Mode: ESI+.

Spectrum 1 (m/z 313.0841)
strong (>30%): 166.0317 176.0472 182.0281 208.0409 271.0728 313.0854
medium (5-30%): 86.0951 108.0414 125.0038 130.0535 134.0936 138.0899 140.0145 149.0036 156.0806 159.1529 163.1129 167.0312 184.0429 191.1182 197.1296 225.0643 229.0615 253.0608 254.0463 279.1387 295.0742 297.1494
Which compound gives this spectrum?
[M+H]+ of C13H16N2O5S, probably Acetaminophen mercapturate, CC(=O)Nc1ccc(O)c(SCC(NC(C)=O)C(=O)O)c1. Likely class: Carboxylic acids and derivatives. Estimated probability 0.70. Eluted at 2.3 min.
Peak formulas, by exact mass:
- 313.0854 = precursor
- 295.0742 = C13H15N2O4S+
- 271.0728 = C11H15N2O4S+
- 254.0463 = C11H12NO4S+
- 229.0615 = C12H9N2O3+
- 225.0643 = C13H9N2O2+
- 191.1182 = C11H15N2O+
- 184.0429 = C8H10NO2S+
- 176.0472 = C10H8O3+•
- 166.0317 = C8H8NOS+
- 156.0806 = C11H10N+
Chance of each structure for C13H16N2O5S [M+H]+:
- 0.70 Acetaminophen mercapturate, CC(=O)Nc1ccc(O)c(SCC(NC(C)=O)C(=O)O)c1
- 0.30 not listed

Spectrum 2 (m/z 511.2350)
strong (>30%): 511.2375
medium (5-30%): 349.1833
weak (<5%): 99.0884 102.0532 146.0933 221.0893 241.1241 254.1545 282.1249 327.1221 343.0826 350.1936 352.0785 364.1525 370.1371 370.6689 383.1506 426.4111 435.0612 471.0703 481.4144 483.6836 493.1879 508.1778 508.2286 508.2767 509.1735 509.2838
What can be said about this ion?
Mass differences fit C6H10O5 to 349.1833. Eluted at 2.4 min.

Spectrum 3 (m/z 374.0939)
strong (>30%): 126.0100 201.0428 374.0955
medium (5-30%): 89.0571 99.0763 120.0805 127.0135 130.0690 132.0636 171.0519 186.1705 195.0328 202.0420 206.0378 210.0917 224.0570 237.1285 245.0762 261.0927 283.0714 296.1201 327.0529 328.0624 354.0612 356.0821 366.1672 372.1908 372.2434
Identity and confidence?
Mass differences fit H2O to 356.0821. Low-mass fragments fit 120.0805 C8H10N+. Eluted at 2.5 min.

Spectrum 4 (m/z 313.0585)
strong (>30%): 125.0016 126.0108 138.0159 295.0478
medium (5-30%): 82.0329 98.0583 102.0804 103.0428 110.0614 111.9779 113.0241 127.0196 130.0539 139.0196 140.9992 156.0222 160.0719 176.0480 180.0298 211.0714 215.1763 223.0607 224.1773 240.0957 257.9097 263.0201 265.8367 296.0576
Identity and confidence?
Mass differences fit H2O to 295.0478. Low-mass fragments fit 113.0241 C5H5O3+. Eluted at 2.5 min.

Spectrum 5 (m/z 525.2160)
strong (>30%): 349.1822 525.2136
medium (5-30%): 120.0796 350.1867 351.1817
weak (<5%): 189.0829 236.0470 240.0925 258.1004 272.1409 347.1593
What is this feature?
C20H38NaO14+; most likely C20H38O14 as [M+Na]+. No structure assigned. A better scan would help confirm this. Estimated probability 0.73. Eluted at 2.4 min.
Peak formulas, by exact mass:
- 525.2136 = precursor
- 351.1817 = C19H27O6+
- 349.1822 = C14H30NaO8+
Chance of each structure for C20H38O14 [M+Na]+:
- 0.12 O=C(O)C1OC(OCCOCCOCCOCCOCCOCCOCCO)C(O)C(O)C1O (in silico)
- 0.88 not listed

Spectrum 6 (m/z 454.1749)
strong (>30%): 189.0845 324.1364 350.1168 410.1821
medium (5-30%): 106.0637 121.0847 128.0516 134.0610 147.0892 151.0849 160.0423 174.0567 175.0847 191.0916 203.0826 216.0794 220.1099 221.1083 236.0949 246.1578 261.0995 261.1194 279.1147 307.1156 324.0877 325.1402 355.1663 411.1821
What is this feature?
C19H28N5O6S+; most likely C19H27N5O6S as [M+H]+. No structure assigned. Estimated probability 0.77. Eluted at 2.5 min.
Peak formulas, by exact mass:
- 350.1168 = C16H20N3O4S+
- 324.1364 = C15H22N3O3S+
- 279.1147 = C14H19N2O2S+
- 261.1194 = C9H17N4O5+
- 220.1099 = C8H18N3O2S+
- 175.0847 = C8H9N5+•
- 160.0423 = C6H10NO2S+

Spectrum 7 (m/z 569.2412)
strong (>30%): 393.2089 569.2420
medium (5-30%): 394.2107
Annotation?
C22H42NaO15+; most likely C22H42O15 as [M+Na]+. No structure assigned. Estimated probability 0.83. Eluted at 2.5 min.
Peak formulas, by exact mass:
- 569.2420 = precursor
- 393.2089 = C16H34NaO9+
Chance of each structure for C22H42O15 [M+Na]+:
- 0.15 O=C(O)C1OC(OCCOCCOCCOCCOCCOCCOCCOCCO)C(O)C(O)C1O (in silico)
- 0.85 not listed

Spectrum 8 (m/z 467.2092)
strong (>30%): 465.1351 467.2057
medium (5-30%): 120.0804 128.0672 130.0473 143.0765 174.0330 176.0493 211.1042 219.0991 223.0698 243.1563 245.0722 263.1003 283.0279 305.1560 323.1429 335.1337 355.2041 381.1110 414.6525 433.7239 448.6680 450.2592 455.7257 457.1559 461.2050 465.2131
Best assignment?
Mass differences fit C6H10O5 to 305.1560. Low-mass fragments fit 120.0804 C8H10N+. Possible markers: 120.0804 (phenylalanine immonium). Eluted at 2.3 min.

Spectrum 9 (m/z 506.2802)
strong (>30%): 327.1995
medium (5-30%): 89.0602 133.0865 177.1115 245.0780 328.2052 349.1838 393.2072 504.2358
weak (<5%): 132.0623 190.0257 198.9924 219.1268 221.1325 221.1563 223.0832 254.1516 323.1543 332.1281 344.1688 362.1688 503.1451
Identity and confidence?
C20H44NO13+; most likely C20H40O13 as [M+NH4]+. No structure assigned. Likely class: Organooxygen compounds. A better scan would help confirm this. Estimated probability 0.83. Eluted at 2.4 min.
Peak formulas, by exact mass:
- 327.1995 = C14H31O8+
- 221.1325 = C17H17+
- 133.0865 = C6H13O3+
- 89.0602 = C4H9O2+
Chance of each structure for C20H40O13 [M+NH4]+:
- 0.16 OCCOCCOCCOCCOCCOCCOCCOC1OC(CO)C(O)C(O)C1O (in silico)
- 0.84 not listed

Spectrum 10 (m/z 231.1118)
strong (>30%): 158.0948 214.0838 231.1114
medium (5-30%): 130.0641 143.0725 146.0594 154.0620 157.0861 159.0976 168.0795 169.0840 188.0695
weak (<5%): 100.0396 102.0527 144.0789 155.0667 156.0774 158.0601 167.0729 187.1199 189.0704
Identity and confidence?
Composition C13H15N2O2+; not identified further. A better scan would help confirm this. Eluted at 2.4 min.

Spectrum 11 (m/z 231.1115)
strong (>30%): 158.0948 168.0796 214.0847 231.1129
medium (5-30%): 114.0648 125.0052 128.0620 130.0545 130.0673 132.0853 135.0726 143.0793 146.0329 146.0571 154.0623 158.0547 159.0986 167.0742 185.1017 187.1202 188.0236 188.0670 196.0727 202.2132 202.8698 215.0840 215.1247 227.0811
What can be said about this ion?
Best ion formula, uncertain: C13H15N2O2+. Much of the strong signal is not assigned to this ion. Eluted at 2.4 min.

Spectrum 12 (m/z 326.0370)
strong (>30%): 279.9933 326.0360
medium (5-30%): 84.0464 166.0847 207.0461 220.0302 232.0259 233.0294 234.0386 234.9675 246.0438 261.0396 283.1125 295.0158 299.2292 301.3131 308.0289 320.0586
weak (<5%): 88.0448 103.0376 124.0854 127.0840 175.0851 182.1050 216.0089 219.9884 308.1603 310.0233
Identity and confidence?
Best ion formula, uncertain: C11H12N5O3S2+. A better scan would help confirm this. Eluted at 2.3 min.

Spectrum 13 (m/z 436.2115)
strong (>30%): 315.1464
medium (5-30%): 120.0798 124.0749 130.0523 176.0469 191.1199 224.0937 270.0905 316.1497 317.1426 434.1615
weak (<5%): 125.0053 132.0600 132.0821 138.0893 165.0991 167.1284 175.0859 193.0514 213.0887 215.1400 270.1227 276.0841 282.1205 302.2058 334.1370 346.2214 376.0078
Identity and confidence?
Low-mass fragments fit 120.0798 C8H10N+. Formula candidates: C18H34N3O7S+ (score 0.09, explains 89%). Eluted at 2.3 min.

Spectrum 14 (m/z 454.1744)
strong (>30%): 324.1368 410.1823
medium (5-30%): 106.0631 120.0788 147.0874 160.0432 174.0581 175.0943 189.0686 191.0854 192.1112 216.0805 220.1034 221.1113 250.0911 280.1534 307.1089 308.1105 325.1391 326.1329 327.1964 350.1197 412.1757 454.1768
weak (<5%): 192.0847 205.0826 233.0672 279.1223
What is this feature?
C19H28N5O6S+; most likely C19H27N5O6S as [M+H]+. No structure assigned. Estimated probability 0.78. Eluted at 2.5 min.
Peak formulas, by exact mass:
- 454.1768 = precursor
- 410.1823 = C18H28N5O4S+
- 324.1368 = C15H22N3O3S+
- 233.0672 = C10H9N4O3+
- 220.1034 = C6H14N5O4+
- 205.0826 = C7H13N2O5+
- 174.0581 = C7H12NO2S+
- 160.0432 = C6H10NO2S+
- 147.0874 = C4H11N4O2+

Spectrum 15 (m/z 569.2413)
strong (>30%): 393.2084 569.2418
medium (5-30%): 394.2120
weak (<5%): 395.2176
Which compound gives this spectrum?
C22H42NaO15+; most likely C22H42O15 as [M+Na]+. No structure assigned. Estimated probability 0.81. Eluted at 2.6 min.
Peak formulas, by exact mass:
- 569.2418 = precursor
- 393.2084 = C16H34NaO9+
Chance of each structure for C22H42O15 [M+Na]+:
- 0.15 O=C(O)C1OC(OCCOCCOCCOCCOCCOCCOCCOCCO)C(O)C(O)C1O (in silico)
- 0.85 not listed

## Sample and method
Sample origin: Homo sapiens
MS platform: maXis impact HD
Preparation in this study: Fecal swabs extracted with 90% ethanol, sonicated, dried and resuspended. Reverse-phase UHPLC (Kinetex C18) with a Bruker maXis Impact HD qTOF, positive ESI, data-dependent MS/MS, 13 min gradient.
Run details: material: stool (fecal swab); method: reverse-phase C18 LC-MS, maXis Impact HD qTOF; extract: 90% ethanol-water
Dataset: American Gut Phase 1 - Metabolomics
Accession: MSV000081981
